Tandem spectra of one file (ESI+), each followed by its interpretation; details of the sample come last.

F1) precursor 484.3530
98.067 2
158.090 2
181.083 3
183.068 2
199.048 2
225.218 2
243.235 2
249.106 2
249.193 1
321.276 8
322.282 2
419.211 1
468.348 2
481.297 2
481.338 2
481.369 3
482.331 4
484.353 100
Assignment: No confident match or formula. Retention 388 s.

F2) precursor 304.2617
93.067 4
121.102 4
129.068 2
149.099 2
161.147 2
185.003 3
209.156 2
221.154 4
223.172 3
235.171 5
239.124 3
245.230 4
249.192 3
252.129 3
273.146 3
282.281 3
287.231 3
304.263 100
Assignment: Not annotated. Retention 385 s.

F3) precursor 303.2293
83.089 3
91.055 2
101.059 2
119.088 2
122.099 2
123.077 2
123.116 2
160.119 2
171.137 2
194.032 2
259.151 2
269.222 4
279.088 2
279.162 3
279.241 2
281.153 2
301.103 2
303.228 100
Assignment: Ion formula probably C18H32NaO2+. This scan alone may not settle the call. Retention 395 s.

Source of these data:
Organism: Homo sapiens
Acquired on: maXis
Study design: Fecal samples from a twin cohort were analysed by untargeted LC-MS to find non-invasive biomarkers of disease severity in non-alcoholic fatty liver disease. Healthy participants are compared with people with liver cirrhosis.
Clinical group: healthy
Method: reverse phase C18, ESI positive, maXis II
Extract: methanol-water (1:1)
Material: feces
Project: twin study
Repository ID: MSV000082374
